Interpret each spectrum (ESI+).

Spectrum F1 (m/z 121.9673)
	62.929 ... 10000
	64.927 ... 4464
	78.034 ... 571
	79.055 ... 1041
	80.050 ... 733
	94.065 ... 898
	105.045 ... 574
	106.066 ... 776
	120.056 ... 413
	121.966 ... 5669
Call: No confident formula. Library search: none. It comes off at 3024 s.

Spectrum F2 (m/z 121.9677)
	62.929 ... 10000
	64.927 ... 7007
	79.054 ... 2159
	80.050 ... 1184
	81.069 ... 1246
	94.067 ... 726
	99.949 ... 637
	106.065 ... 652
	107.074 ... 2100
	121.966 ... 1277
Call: No confident formula. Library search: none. It comes off at 3026 s.

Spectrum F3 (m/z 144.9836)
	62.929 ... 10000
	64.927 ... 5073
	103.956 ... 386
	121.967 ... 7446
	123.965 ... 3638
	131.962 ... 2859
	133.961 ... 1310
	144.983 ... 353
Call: Likely inorganic or metal-containing ion. It comes off at 3026 s.

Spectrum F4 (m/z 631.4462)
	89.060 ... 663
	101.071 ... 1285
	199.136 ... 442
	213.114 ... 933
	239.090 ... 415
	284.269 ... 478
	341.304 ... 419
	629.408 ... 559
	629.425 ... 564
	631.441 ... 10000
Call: Small ions: 101.071 C4H9N2O+, 89.060 C4H9O2+. Possible markers: 89.060 (polyethylene glycol unit). No confident formula. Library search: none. It comes off at 3026 s.

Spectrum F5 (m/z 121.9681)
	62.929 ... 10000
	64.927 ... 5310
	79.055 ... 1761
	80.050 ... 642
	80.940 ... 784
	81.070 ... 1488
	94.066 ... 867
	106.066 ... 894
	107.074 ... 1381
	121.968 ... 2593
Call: No confident formula. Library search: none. It comes off at 3028 s.

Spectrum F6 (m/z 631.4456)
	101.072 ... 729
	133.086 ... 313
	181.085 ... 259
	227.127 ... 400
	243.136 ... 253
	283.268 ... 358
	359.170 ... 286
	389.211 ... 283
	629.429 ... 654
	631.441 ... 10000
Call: Small ions: 101.072 C4H9N2O+. No confident formula. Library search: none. It comes off at 3029 s.

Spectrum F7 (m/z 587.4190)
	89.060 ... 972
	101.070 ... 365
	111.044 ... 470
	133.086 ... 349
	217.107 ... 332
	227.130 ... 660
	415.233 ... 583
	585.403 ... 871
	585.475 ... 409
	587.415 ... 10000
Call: Small ions: 101.070 C4H9N2O+, 89.060 C4H9O2+. Possible markers: 89.060 (polyethylene glycol unit). No confident formula. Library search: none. It comes off at 3030 s.

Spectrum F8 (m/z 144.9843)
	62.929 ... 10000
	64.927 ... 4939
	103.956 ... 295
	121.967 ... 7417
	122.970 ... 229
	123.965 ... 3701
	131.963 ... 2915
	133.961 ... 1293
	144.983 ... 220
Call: Likely inorganic or metal-containing ion. It comes off at 3031 s.

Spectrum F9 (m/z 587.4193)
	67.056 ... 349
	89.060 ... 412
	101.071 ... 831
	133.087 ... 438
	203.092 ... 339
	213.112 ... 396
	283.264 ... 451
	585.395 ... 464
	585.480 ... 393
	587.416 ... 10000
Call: Small ions: 133.087 C6H13O3+, 101.071 C4H9N2O+, 89.060 C4H9O2+. Possible markers: 133.087 (polyethylene glycol unit), 89.060 (polyethylene glycol unit). No confident formula. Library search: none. It comes off at 3032 s.

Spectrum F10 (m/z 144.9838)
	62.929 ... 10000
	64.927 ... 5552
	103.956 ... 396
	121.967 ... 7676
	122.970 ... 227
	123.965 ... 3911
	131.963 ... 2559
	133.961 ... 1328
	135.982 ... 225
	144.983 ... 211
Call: Likely inorganic or metal-containing ion. It comes off at 3032 s.

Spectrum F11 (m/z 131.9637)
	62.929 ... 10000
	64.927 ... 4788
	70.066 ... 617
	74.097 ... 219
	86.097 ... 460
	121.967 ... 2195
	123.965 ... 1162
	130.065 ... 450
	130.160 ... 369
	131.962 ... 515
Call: Likely inorganic or metal-containing ion. It comes off at 3033 s.

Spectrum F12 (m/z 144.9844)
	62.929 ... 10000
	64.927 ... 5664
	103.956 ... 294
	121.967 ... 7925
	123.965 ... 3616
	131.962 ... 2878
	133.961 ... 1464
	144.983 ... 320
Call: Likely inorganic or metal-containing ion. It comes off at 3034 s.

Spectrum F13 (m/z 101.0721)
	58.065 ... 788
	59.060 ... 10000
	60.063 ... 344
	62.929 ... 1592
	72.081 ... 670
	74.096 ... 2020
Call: C4H9N2O+; most likely C4H8N2O as [M+H]+. No structure assigned. It comes off at 3034 s.
Fragment ions: 58.065 C3H8N+ loss of HNCO; 59.060 C2H7N2+ loss of C2H2O

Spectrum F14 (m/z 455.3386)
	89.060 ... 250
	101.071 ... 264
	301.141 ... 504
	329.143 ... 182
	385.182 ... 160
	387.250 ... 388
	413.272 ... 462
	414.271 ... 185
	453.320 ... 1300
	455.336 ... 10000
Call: Small ions: 101.071 C4H9N2O+, 89.060 C4H9O2+. Possible markers: 89.060 (polyethylene glycol unit). No confident formula. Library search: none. It comes off at 3036 s.

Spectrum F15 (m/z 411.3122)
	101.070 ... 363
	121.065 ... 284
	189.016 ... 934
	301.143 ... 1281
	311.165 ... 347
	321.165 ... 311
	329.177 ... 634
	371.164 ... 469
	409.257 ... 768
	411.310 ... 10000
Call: Small ions: 121.065 C8H9O+, 101.070 C4H9N2O+. No confident formula. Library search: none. It comes off at 3037 s.

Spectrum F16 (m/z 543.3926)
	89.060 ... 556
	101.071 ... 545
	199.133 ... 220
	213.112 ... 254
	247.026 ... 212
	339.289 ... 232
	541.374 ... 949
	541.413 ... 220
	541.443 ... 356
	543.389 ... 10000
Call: Small ions: 101.071 C4H9N2O+, 89.060 C4H9O2+. Possible markers: 89.060 (polyethylene glycol unit). No confident formula. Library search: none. It comes off at 3037 s.

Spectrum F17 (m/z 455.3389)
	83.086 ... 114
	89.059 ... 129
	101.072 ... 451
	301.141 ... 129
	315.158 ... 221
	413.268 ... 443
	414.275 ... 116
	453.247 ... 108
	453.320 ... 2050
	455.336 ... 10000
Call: Small ions: 101.072 C4H9N2O+, 89.059 C4H9O2+, 83.086 C6H11+. No confident formula. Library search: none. It comes off at 3038 s.

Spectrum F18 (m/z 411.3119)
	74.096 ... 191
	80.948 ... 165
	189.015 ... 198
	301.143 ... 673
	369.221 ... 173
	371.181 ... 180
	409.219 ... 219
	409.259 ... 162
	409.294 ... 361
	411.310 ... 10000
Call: Small ions: 74.096 C4H12N+. No confident formula. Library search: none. It comes off at 3038 s.

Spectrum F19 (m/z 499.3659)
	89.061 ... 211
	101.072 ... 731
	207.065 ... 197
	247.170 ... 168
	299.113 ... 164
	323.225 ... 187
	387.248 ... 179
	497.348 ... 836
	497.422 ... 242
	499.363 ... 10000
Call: Small ions: 101.072 C4H9N2O+, 89.061 C4H9O2+. Possible markers: 89.061 (polyethylene glycol unit). No confident formula. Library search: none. It comes off at 3039 s.

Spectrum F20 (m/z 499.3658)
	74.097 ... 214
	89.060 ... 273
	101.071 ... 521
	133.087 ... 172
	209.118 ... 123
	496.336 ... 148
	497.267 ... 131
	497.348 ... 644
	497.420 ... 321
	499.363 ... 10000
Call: Small ions: 133.087 C6H13O3+, 101.071 C4H9N2O+, 89.060 C4H9O2+, 74.097 C4H12N+. Possible markers: 133.087 (polyethylene glycol unit), 89.060 (polyethylene glycol unit). No confident formula. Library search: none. It comes off at 3040 s.

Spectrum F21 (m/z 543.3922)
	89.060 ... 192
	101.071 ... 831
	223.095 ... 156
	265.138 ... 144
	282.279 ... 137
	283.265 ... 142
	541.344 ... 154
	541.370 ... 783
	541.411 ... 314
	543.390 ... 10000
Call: Small ions: 101.071 C4H9N2O+, 89.060 C4H9O2+. Possible markers: 89.060 (polyethylene glycol unit). No confident formula. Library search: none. It comes off at 3040 s.

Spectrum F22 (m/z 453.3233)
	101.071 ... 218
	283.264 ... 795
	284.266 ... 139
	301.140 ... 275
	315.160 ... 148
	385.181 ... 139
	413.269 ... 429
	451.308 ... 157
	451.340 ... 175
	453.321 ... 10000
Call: Small ions: 101.071 C4H9N2O+. No confident formula. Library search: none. It comes off at 3041 s.

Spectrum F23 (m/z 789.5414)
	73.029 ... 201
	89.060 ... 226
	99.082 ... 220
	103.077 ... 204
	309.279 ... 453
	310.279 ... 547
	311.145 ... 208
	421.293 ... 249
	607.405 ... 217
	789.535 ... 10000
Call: Small ions: 103.077 C5H11O2+, 89.060 C4H9O2+, 73.029 C3H5O2+. Possible markers: 89.060 (polyethylene glycol unit). No confident formula. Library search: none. It comes off at 3042 s.

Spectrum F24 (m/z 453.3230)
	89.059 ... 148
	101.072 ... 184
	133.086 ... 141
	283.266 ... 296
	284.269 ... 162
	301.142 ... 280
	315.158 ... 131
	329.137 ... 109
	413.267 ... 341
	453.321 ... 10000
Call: Small ions: 101.072 C4H9N2O+, 89.059 C4H9O2+. Possible markers: 89.059 (polyethylene glycol unit). No confident formula. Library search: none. It comes off at 3044 s.

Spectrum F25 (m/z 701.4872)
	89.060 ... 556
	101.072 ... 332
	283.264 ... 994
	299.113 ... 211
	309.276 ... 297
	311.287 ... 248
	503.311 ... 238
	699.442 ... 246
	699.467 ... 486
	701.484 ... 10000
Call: Small ions: 101.072 C4H9N2O+, 89.060 C4H9O2+. Possible markers: 89.060 (polyethylene glycol unit). No confident formula. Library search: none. It comes off at 3047 s.

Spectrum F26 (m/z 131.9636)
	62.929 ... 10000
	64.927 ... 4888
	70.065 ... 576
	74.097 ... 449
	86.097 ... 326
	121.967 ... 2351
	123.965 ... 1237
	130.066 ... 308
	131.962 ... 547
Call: Likely inorganic or metal-containing ion. It comes off at 3051 s.

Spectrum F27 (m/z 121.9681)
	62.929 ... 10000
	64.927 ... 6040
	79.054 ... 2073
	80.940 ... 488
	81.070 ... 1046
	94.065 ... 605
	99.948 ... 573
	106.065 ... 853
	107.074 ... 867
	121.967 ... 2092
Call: No confident formula. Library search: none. It comes off at 3053 s.

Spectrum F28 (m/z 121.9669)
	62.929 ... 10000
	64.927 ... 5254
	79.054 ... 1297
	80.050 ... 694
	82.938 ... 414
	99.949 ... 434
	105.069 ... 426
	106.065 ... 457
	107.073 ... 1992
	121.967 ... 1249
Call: No confident formula. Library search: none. It comes off at 3054 s.

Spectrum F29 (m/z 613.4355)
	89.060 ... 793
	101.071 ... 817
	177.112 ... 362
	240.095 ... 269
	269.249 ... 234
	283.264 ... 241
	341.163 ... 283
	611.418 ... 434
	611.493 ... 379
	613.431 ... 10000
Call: Small ions: 101.071 C4H9N2O+, 89.060 C4H9O2+. Possible markers: 89.060 (polyethylene glycol unit). No confident formula. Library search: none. It comes off at 3055 s.

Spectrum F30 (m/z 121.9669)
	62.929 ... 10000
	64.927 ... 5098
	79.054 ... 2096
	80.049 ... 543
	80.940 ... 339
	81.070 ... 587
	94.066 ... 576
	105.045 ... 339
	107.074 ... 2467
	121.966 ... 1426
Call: No confident formula. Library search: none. It comes off at 3057 s.

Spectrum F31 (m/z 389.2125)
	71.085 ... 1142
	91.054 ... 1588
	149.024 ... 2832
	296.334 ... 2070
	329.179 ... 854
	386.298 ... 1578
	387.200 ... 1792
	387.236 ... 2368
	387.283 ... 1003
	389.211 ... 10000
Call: Small ions: 91.054 C7H7+, 71.085 C5H11+. Possible markers: 91.054 (benzyl or tropylium). No confident formula. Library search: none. It comes off at 3060 s.

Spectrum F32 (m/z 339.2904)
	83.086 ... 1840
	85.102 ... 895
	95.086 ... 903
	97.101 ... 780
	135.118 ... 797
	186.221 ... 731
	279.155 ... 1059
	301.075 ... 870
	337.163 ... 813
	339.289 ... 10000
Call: Ion formula probably C21H39O3+. It comes off at 3061 s.

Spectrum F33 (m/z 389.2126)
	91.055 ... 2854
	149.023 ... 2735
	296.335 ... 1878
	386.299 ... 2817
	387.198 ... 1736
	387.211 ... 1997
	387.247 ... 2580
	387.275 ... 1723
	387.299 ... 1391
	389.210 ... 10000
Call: Small ions: 91.055 C7H7+. Possible markers: 91.055 (benzyl or tropylium). No confident formula. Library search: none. It comes off at 3062 s.

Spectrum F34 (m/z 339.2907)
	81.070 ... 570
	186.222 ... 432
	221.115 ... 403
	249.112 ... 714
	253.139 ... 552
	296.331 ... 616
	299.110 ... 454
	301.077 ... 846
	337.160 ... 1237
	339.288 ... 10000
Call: Small ions: 81.070 C6H9+. No confident formula. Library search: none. It comes off at 3063 s.

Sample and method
Acquired on: maXis
Run type: blank
Study: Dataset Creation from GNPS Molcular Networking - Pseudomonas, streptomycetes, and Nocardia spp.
Tags: paired omics, Pseudomonas, Nocardia, Streptomycetes
Accession: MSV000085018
